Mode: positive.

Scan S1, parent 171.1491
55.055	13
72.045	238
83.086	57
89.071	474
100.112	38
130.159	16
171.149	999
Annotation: Likely formula C9H18N2O ([M+H]+, ion C9H19N2O+). Confidence 0.90. RT = 789 s.
Candidates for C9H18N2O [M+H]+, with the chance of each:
  0.28 3-Cyclohexyl-1,1-dimethylurea, CN(C)C(=O)NC1CCCCC1
  0.72 something else
Assigned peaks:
  72.045 C3H6NO+
  83.086 C6H11+
  89.071 C3H9N2O+
  100.112 C6H14N+
  171.149 precursor

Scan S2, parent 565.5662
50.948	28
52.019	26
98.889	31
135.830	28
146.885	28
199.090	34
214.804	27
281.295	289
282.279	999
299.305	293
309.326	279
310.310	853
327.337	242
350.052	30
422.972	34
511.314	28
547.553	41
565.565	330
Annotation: Likely N-[2-(hexadecanoylamino)ethyl]octadecanamide, CCCCCCCCCCCCCCCCCC(=O)NCCNC(=O)CCCCCCCCCCCCCCC or a close isomer (C36H72N2O2, [M+H]+). Confidence 0.73. RT = 792 s.
Candidates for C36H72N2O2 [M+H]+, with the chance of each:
  0.73 N-[2-(hexadecanoylamino)ethyl]octadecanamide, CCCCCCCCCCCCCCCCCC(=O)NCCNC(=O)CCCCCCCCCCCCCCC
  0.27 something else
Assigned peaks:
  282.279 C18H36NO+
  299.305 C18H39N2O+
  309.326 C20H41N2+
  310.310 C20H40NO+
  327.337 C20H43N2O+
  565.565 precursor

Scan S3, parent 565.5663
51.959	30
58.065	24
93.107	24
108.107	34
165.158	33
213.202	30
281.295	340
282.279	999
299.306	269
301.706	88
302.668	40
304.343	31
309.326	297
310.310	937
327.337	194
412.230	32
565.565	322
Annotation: Likely N-[2-(hexadecanoylamino)ethyl]octadecanamide, CCCCCCCCCCCCCCCCCC(=O)NCCNC(=O)CCCCCCCCCCCCCCC or a close isomer (C36H72N2O2, [M+H]+). Confidence 0.73. RT = 785 s.
Candidates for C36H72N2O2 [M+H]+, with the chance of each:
  0.73 N-[2-(hexadecanoylamino)ethyl]octadecanamide, CCCCCCCCCCCCCCCCCC(=O)NCCNC(=O)CCCCCCCCCCCCCCC
  0.27 something else
Assigned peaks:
  281.295 C18H37N2+
  282.279 C18H36NO+
  299.306 C18H39N2O+
  309.326 C20H41N2+
  327.337 C20H43N2O+
  565.565 precursor

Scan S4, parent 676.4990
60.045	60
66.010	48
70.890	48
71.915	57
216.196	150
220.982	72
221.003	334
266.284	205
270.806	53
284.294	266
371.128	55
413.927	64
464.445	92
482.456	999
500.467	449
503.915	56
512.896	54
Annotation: Likely formula C36H69NO10 ([M+H]+, ion C36H70NO10+). RT = 791 s

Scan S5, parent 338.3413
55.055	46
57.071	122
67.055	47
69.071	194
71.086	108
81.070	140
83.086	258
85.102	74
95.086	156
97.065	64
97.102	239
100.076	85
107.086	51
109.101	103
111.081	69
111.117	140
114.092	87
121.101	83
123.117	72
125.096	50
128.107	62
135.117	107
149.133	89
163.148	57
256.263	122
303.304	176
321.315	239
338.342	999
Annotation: Likely formula C22H43NO ([M+H]+, ion C22H44NO+). Class: Fatty Acyls. Confidence 0.96. RT = 793 s.
Assigned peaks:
  55.055 C4H7+
  57.071 C4H9+
  67.055 C5H7+
  69.071 C5H9+
  71.086 C5H11+
  81.070 C6H9+
  83.086 C6H11+
  85.102 C6H13+
  95.086 C7H11+
  97.065 C6H9O+
  97.102 C7H13+
  100.076 C5H10NO+
  107.086 C8H11+
  109.101 C8H13+
  111.081 C7H11O+
  111.117 C8H15+
  114.092 C6H12NO+
  121.101 C9H13+
  123.117 C9H15+
  125.096 C8H13O+
  128.107 C7H14NO+
  135.117 C10H15+
  149.133 C11H17+
  163.148 C12H19+
  256.263 C16H34NO+
  303.304 C22H39+
  321.315 C22H41O+
  338.342 precursor

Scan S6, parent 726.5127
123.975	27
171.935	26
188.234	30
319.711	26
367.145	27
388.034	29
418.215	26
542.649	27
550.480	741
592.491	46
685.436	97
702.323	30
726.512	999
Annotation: Best ion formula, uncertain: C38H73NNaO10+. This scan alone may not settle the call. Confidence 0.70. RT = 787 s.
Candidates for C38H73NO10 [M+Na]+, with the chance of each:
  0.26 Alpha-Galactouronosylceramide II, CCCCCCCCCCCCCCCC(O)C(COC1OC(C(=O)O)C(O)C(O)C1O)NC(=O)C(O)CCCCCCCCCCCC
  0.03 CCCCCCCCCCCCCCC(O)C(O)C(COC1OC(C(=O)O)C(O)C(O)C1O)NC(=O)CCCCCCCCCCCCC (in silico)
  0.71 something else
Assigned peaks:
  550.480 C32H65NNaO4+
  592.491 C34H67NNaO5+
  726.512 precursor

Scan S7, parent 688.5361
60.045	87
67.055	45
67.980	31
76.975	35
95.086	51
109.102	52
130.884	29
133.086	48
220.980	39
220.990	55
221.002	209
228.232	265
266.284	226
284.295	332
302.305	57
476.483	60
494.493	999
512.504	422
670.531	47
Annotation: [M+H]+ of C38H73NO9; a weak lead is alpha-glucuronyl ceramide, CCCCCCCCCCCCCCCC(O)C(COC1OC(C(=O)O)C(O)C(O)C1O)NC(=O)CCCCCCCCCCCCC or something close to it. Confidence 0.58. RT = 794 s.
Candidates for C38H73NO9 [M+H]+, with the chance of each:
  0.58 alpha-glucuronyl ceramide, CCCCCCCCCCCCCCCC(O)C(COC1OC(C(=O)O)C(O)C(O)C1O)NC(=O)CCCCCCCCCCCCC
  0.42 something else
Assigned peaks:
  60.045 C2H6NO+
  67.055 C5H7+
  95.086 C7H11+
  109.102 C8H13+
  228.232 C14H30NO+
  266.284 C18H36N+
  284.295 C18H38NO+
  476.483 C32H62NO+
  494.493 C32H64NO2+
  512.504 C32H66NO3+

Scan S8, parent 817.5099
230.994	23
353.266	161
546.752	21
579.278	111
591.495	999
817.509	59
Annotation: Tentatively the lipid SQDG 32:0 (C41H78O12S, [M+Na]+). Confidence 0.69. RT = 786 s.
Assigned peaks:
  353.266 C19H38NaO4+
  817.509 precursor

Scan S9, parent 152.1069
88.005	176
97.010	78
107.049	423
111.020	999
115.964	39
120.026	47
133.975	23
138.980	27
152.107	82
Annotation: Best ion formula, uncertain: C9H14NO+. Some main peaks are unassigned, so the spectrum may be mixed. RT = 794 s

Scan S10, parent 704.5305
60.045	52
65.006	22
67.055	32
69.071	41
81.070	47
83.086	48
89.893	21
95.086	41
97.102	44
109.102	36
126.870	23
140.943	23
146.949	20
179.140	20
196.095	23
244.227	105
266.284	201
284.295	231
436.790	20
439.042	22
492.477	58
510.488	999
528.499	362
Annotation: [M+H]+ of C38H73NO10; a weak lead is Alpha-Galactouronosylceramide II, CCCCCCCCCCCCCCCC(O)C(COC1OC(C(=O)O)C(O)C(O)C1O)NC(=O)C(O)CCCCCCCCCCCC or something close to it. Confidence 0.69. RT = 789 s.
Candidates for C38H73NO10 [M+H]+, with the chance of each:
  0.69 Alpha-Galactouronosylceramide II, CCCCCCCCCCCCCCCC(O)C(COC1OC(C(=O)O)C(O)C(O)C1O)NC(=O)C(O)CCCCCCCCCCCC
  0.31 something else
Assigned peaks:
  60.045 C2H6NO+
  69.071 C5H9+
  81.070 C6H9+
  83.086 C6H11+
  95.086 C7H11+
  97.102 C7H13+
  244.227 C14H30NO2+
  266.284 C18H36N+
  284.295 C18H38NO+
  510.488 C32H64NO3+
  528.499 C32H66NO4+

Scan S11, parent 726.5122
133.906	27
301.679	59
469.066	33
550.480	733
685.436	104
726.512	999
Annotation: Likely formula C38H73NO10 ([M+Na]+, ion C38H73NNaO10+). RT = 793 s

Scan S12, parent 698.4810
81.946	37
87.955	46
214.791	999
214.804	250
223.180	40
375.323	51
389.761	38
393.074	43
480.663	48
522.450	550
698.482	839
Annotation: Ion formula C36H69NNaO10+; adduct and structure open. This ion alone may not settle the call. RT = 788 s

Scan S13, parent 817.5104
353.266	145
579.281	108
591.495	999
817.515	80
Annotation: Tentatively the lipid SQDG 32:0 (C41H78O12S, [M+Na]+). Confidence 0.69. RT = 791 s.
Assigned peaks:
  353.266 C19H38NaO4+
  579.281 C25H48NaO11S+
  817.515 precursor

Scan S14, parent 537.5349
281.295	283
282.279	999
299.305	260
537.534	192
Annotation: Likely N-[2-(hexadecanoylamino)ethyl]hexadecanamide, CCCCCCCCCCCCCCCC(=O)NCCNC(=O)CCCCCCCCCCCCCCC or a close isomer (C34H68N2O2, [M+H]+). Confidence 0.72. RT = 789 s.
Candidates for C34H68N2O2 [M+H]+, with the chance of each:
  0.72 N-[2-(hexadecanoylamino)ethyl]hexadecanamide, CCCCCCCCCCCCCCCC(=O)NCCNC(=O)CCCCCCCCCCCCCCC
  0.04 2-hexyl-N-[2-(2-hexyldecanoylamino)ethyl]decanamide, CCCCCCCCC(CCCCCC)C(=O)NCCNC(=O)C(CCCCCC)CCCCCCCC
  0.24 something else
Assigned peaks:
  281.295 C18H37N2+
  282.279 C18H36NO+
  537.534 precursor

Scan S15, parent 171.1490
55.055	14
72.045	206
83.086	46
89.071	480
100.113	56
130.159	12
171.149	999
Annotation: Likely formula C9H18N2O ([M+H]+, ion C9H19N2O+). Confidence 0.89. RT = 795 s.
Candidates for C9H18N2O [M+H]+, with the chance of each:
  0.28 3-Cyclohexyl-1,1-dimethylurea, CN(C)C(=O)NC1CCCCC1
  0.72 something else
Assigned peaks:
  72.045 C3H6NO+
  83.086 C6H11+
  89.071 C3H9N2O+
  100.113 C6H14N+
  171.149 precursor

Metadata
Source given for the study: Synechococcus and Environmental
Instrument: Q-Exactive HF
Preparation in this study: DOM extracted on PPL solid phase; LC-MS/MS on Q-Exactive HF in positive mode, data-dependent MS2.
Method: Q-Exactive HF, positive mode, MS2
Title: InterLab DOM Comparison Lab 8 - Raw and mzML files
